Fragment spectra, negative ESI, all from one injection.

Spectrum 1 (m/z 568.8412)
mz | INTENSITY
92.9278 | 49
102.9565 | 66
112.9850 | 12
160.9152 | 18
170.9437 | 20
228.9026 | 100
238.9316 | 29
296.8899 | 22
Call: Likely inorganic or metal-containing ion. Observed at 17.3 min. Collision energy 30.

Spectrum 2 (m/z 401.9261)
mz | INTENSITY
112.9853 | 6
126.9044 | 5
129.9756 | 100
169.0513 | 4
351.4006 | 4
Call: Reads as salt cluster ion (C5H5NO13Na5-). Observed at 17.3 min. Collision energy 30.

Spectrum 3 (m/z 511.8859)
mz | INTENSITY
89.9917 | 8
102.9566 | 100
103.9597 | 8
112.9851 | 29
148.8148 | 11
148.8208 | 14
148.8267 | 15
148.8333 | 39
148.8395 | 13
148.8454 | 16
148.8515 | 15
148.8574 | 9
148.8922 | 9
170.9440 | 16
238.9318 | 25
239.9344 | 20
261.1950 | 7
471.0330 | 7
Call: Likely inorganic or metal-containing ion. Observed at 17.3 min. Collision energy 30.

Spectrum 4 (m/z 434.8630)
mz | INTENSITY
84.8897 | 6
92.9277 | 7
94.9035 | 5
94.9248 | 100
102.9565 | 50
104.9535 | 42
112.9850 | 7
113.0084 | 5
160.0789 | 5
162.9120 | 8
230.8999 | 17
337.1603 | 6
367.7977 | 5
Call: Likely inorganic or metal-containing ion. Observed at 17.3 min. Collision energy 30.

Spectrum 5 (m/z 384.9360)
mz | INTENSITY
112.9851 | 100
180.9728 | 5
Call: Reads as salt cluster ion (C6O6F9Na2-). Observed at 17.3 min. Collision energy 30.

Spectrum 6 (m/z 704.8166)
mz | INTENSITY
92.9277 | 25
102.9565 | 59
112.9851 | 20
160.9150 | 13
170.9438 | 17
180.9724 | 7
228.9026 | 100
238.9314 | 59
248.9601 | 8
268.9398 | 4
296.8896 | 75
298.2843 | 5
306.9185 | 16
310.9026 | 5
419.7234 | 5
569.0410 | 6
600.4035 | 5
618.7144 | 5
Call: Reads as salt cluster ion (C9H9O18Cl2Na10-). Observed at 17.4 min. Collision energy 30.

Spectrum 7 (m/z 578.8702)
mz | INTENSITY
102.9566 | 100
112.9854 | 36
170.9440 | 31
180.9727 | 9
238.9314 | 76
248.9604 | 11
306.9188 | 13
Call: Likely inorganic or metal-containing ion. Observed at 17.4 min. Collision energy 30.

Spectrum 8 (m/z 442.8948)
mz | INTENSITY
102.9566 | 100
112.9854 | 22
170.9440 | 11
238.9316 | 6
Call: Likely inorganic or metal-containing ion. Observed at 17.4 min. Collision energy 30.

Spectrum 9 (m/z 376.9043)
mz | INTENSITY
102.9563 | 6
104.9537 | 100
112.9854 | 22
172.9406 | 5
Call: Likely inorganic or metal-containing ion. Observed at 17.4 min. Collision energy 30.

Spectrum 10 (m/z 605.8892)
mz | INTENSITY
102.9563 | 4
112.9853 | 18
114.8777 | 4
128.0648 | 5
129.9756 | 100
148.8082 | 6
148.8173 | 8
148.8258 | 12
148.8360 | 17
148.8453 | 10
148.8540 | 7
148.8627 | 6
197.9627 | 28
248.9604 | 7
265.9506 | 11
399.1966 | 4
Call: Likely inorganic or metal-containing ion. Observed at 17.4 min. Collision energy 30.

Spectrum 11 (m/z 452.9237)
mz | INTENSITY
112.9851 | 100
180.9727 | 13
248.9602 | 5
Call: Likely inorganic or metal-containing ion. Observed at 17.4 min. Collision energy 30.

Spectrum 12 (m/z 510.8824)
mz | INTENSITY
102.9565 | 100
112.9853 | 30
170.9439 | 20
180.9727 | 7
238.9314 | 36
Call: Likely inorganic or metal-containing ion. Observed at 17.4 min. Collision energy 30.

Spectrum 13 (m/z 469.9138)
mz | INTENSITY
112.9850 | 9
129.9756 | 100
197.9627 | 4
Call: Reads as salt cluster ion (C6H6NO15Na6-). Observed at 17.4 min. Collision energy 30.

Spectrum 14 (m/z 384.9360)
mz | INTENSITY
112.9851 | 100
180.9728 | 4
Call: Reads as salt cluster ion (C6O6F9Na2-). Observed at 17.5 min. Collision energy 30.

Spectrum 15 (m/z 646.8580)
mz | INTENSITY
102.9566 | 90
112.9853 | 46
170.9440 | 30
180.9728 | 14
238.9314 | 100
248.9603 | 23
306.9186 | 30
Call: Likely inorganic or metal-containing ion. Observed at 17.5 min. Collision energy 30.

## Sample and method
Organism or sample type: Helicoverpa armigera
Acquired on: Thermo Fusion Tribrid Orbitrap
Material: whole larvae
Time: early response (0.5-6 h)
Medium: artificial diet
Treatment: artificial diet (control)
Method: negative mode
Sample metadata: sample source: Early
Project: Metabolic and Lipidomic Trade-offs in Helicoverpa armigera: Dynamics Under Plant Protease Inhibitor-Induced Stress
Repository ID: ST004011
